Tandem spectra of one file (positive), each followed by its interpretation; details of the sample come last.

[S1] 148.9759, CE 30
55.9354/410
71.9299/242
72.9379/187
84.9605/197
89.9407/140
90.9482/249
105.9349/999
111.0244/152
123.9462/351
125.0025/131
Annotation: Likely inorganic or metal-containing ion. Confidence 0.80. Observed at 1473 s.

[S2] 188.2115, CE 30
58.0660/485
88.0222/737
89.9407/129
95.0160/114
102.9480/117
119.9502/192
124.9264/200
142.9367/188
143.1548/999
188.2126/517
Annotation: Ion formula probably C10H26N3+. Observed at 1151 s.

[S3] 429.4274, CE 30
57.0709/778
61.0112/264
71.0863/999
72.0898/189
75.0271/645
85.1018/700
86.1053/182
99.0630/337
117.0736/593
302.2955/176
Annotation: Fragments with one fitting formula: 85.1018 C6H13+, 71.0863 C5H11+. Observed at 1189 s.

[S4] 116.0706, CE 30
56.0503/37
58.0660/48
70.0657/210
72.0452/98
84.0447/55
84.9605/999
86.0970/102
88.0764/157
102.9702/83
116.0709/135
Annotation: Likely formula C5H9NO2 ([M+H]+, ion C5H10NO2+). Some main peaks are unassigned, so the spectrum may be mixed. Observed at 1142 s.

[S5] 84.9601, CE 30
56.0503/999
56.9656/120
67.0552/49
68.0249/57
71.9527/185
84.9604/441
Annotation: Precursor loses CO to 56.9656. Observed at 1360 s.

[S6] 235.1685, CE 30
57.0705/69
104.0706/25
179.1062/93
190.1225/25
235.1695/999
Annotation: Ion formula probably C15H23O2+. Observed at 1385 s.

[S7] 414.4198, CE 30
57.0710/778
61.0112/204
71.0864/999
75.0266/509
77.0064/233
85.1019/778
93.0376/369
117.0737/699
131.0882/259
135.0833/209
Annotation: Fragments with one fitting formula: 85.1019 C6H13+. Observed at 1110 s.

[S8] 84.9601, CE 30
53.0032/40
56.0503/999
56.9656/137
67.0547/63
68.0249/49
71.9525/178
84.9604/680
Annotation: Precursor loses CO to 56.9656. Observed at 1526 s.

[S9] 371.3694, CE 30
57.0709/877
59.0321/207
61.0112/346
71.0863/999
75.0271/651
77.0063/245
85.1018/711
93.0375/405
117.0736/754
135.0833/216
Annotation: Fragments with one fitting formula: 85.1018 C6H13+, 71.0863 C5H11+. Observed at 1248 s.

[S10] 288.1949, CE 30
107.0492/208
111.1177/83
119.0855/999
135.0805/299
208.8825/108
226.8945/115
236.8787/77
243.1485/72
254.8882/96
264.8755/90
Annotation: Ion formula probably C18H26NO2+. The call may need more than this one scan. Confidence 0.83. Observed at 1137 s.
Peak assignments: 107.0492 C7H7O+; 111.1177 C8H15+; 119.0855 C9H11+; 135.0805 C9H11O+

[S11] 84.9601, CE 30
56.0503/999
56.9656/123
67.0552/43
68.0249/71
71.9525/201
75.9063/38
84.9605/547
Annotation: Precursor loses CO to 56.9656. Observed at 1470 s.

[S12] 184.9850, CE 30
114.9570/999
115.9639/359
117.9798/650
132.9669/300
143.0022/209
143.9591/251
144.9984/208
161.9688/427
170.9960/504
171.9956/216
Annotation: Likely inorganic or metal-containing ion. Confidence 0.80. Observed at 1395 s.

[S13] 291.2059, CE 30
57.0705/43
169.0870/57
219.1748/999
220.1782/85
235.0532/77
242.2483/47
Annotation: Formula candidates: C17H27N2O2+ (score 0.44, explains 49%). Observed at 1095 s.

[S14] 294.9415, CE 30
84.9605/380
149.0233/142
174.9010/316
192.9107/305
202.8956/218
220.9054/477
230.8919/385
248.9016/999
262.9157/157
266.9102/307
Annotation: Likely inorganic or metal-containing ion. Confidence 0.80. Observed at 1111 s.

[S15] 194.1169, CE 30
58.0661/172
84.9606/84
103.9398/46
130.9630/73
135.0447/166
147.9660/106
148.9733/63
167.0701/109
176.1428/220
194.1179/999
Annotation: Likely formula C11H15NO2 ([M+H]+, ion C11H16NO2+). Observed at 1124 s.

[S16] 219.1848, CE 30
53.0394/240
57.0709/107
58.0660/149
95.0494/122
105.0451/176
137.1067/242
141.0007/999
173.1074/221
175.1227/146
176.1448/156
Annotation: Fragments with one fitting formula: 105.0451 C6H5N2+. Observed at 1123 s.

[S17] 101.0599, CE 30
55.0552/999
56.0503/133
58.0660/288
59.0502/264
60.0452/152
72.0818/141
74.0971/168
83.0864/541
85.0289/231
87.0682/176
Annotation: Ion formula probably C5H9O2+. The call may need more than this one scan. Observed at 1417 s.

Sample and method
Sample origin: Homo sapiens
MS platform: Agilent 6545 QTOF
Extract: 80% methanol
Genotype: control (empty vector)
Strain: MDA-MB-231
Material: breast cancer cells
Run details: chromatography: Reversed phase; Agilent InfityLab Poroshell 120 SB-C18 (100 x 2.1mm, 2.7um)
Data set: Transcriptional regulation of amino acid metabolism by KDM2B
